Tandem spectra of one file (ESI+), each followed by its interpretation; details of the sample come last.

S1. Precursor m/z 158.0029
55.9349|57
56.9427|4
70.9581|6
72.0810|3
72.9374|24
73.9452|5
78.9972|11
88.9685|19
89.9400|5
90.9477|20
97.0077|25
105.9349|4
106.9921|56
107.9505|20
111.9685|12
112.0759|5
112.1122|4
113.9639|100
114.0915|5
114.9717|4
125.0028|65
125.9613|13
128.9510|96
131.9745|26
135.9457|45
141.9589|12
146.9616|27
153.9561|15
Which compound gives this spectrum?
Likely inorganic or metal-containing ion. Confidence 0.80. RT = 0.1 min

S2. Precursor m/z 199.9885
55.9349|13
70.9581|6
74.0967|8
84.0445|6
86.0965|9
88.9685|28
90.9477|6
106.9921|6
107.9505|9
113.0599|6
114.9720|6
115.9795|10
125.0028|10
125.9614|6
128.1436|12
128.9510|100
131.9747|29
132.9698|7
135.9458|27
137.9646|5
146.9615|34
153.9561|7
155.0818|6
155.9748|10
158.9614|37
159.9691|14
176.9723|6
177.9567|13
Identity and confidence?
Likely inorganic or metal-containing ion. Confidence 0.80. RT = 0.1 min

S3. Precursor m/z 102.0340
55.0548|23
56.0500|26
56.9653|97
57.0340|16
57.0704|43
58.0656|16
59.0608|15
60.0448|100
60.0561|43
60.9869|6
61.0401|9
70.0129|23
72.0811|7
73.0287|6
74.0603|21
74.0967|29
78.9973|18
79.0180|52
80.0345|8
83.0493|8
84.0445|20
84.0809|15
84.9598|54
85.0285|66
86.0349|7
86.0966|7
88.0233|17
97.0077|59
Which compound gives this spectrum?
No annotation. RT = 0.1 min

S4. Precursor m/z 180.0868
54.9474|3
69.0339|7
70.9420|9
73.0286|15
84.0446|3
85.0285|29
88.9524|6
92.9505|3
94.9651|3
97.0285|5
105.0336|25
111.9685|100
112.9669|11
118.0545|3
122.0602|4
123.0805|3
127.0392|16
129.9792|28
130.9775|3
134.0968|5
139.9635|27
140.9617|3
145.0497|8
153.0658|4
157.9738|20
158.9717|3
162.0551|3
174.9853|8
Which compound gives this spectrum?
Tentative composition C6H14NO5+. Much of the strong signal is not assigned to this ion. RT = 0.1 min

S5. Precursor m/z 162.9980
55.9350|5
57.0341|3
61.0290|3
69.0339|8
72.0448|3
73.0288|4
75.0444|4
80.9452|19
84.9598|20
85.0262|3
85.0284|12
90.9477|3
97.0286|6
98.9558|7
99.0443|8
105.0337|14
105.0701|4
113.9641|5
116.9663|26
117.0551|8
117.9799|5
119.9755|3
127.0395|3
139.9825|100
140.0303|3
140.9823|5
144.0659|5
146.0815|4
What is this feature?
Likely inorganic or metal-containing ion. This scan alone may not settle the call. Confidence 0.78. RT = 0.2 min

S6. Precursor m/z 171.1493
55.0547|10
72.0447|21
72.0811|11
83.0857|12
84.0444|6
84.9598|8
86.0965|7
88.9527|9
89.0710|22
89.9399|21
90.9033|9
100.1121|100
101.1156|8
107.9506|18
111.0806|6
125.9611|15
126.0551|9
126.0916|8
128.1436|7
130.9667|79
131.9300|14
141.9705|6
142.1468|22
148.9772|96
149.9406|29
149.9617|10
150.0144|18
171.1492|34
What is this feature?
Likely formula C9H18N2O ([M+H]+, ion C9H19N2O+). Much of the strong signal is not assigned to this ion. RT = 0.2 min

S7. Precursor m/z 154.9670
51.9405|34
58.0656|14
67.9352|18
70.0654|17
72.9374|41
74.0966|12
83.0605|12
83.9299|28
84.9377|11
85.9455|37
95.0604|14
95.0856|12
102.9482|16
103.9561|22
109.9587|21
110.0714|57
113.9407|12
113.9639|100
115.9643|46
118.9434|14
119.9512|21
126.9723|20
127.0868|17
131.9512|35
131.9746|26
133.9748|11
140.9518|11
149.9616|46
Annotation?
Likely inorganic or metal-containing ion. Confidence 0.80. RT = 0.2 min

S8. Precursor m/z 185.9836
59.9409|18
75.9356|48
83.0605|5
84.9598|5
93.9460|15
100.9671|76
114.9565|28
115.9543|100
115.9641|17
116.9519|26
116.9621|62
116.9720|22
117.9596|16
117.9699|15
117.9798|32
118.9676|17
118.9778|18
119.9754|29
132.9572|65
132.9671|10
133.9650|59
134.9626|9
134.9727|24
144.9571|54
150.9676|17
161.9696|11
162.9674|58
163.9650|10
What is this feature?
Likely inorganic or metal-containing ion. Confidence 0.80. RT = 0.2 min

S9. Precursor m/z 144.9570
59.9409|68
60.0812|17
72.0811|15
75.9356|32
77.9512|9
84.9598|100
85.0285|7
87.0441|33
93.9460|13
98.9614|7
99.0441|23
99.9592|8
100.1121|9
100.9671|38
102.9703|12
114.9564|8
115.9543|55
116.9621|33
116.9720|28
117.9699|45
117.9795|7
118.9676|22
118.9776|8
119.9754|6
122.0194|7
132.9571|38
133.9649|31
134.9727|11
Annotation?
Likely inorganic or metal-containing ion. Confidence 0.80. RT = 0.2 min

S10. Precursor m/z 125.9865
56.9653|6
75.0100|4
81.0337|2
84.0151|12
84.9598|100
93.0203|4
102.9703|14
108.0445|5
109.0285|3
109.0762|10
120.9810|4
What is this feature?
Probably not a sample metabolite as such: calcium adduct ion, CaC3H4NO2+. Confidence 0.65. RT = 0.2 min

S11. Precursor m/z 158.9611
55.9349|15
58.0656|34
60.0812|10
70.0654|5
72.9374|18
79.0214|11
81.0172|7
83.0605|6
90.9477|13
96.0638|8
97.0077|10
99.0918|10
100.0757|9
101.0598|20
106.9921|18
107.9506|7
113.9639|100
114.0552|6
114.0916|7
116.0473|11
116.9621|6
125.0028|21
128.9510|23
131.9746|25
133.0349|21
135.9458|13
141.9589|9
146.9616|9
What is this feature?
Likely inorganic or metal-containing ion. Confidence 0.80. RT = 0.2 min

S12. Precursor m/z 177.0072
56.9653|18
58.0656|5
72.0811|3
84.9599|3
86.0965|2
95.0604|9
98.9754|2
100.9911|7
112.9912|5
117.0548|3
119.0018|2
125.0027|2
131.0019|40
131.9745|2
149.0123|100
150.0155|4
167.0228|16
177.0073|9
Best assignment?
Probably not a sample metabolite as such: calcium adduct ion, CaC4H9O5+. Confidence 0.97. RT = 0.3 min

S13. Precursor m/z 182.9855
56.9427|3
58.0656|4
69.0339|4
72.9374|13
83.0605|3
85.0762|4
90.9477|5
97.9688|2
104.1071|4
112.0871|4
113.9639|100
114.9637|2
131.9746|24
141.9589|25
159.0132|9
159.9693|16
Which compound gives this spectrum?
Likely inorganic or metal-containing ion. Confidence 0.80. RT = 0.3 min

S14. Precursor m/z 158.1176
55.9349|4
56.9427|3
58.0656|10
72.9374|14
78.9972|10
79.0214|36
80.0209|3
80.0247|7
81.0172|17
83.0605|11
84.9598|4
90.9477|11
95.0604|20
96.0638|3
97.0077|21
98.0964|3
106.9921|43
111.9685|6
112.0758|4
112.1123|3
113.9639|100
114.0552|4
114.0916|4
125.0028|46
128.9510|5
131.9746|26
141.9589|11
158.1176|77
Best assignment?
Tentative composition C8H16NO2+. Much of the strong signal is not assigned to this ion. RT = 0.3 min

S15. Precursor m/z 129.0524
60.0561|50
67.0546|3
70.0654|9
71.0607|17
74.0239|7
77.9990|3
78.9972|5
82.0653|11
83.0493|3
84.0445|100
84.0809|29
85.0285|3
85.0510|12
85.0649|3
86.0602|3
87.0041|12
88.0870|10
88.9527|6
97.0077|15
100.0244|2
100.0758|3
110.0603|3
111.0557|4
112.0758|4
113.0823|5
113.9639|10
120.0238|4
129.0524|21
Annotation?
Low-mass fragments fit 84.0445 C4H6NO+, 74.0239 C2H4NO2+, 71.0607 C3H7N2+. RT = 0.3 min

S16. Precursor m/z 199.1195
58.0656|36 (C3H8N+)
59.0496|9 (C3H7O+)
71.0608|12 (C3H7N2+)
74.0967|9 (C4H12N+)
83.0605|100 (C4H7N2+)
85.0285|10 (C4H5O2+)
85.0761|59 (C4H9N2+)
95.0604|8 (C5H7N2+)
100.0393|29 (C4H6NO2+)
100.0757|13 (C5H10NO+)
112.0871|48 (C5H10N3+)
113.0711|8 (C5H9N2O+)
115.9794|11
125.0027|9
127.0867|8 (C6H11N2O+)
128.9510|10
129.0661|9 (C5H9N2O2+)
129.1024|20 (C6H13N2O+)
131.9745|25
141.0662|8 (C6H9N2O2+)
143.0818|18 (C6H11N2O2+)
144.9976|12
155.9748|8
156.0769|9 (C6H10N3O2+)
158.0028|10
159.9691|9
170.0925|58 (C7H12N3O2+)
199.1189|29 (C8H15N4O2+ precursor)
What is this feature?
Tentative composition C8H15N4O2+. Confidence 0.65. RT = 0.3 min

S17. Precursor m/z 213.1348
58.0656|49 (C3H8N+)
71.0607|13 (C3H7N2+)
72.0447|36 (C3H6NO+)
72.0811|9 (C4H10N+)
83.0605|40 (C4H7N2+)
85.0761|71 (C4H9N2+)
88.0758|23 (C4H10NO+)
88.9684|6
105.9350|8
112.0870|30 (C5H10N3+)
113.0711|17 (C5H9N2O+)
113.9639|11
114.0551|100 (C5H8NO2+)
116.0707|15 (C5H10NO2+)
126.0552|7 (C6H8NO2+)
128.9510|66
143.0819|19 (C6H11N2O2+)
146.9615|29
149.9613|10
155.0816|20 (C7H11N2O2+)
156.0657|32
157.0973|21 (C7H13N2O2+)
170.0925|15 (C7H12N3O2+)
172.9774|9
184.1084|82 (C8H14N3O2+)
185.0923|18
185.1116|9
213.1349|37 (C9H17N4O2+ precursor)
What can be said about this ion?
Likely formula C9H16N4O2 ([M+H]+, ion C9H17N4O2+). Confidence 0.90. RT = 0.3 min

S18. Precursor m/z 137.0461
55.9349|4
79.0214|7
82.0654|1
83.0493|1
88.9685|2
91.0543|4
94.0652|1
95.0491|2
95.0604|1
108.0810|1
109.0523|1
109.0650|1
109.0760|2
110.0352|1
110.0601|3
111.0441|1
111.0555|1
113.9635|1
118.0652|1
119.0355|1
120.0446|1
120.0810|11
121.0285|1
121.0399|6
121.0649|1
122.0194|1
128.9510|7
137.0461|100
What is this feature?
The ion is C5H5N4O+. This scan alone may not settle the call. RT = 0.3 min

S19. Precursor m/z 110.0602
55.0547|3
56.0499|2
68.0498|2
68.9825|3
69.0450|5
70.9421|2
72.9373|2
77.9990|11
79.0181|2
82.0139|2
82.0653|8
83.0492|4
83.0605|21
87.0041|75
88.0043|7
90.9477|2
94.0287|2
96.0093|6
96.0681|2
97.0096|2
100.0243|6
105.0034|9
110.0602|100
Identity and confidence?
Tentative composition C6H8NO+. This scan alone may not settle the call. Much of the strong signal is not assigned to this ion. RT = 0.3 min

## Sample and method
Run details: blank or medium control
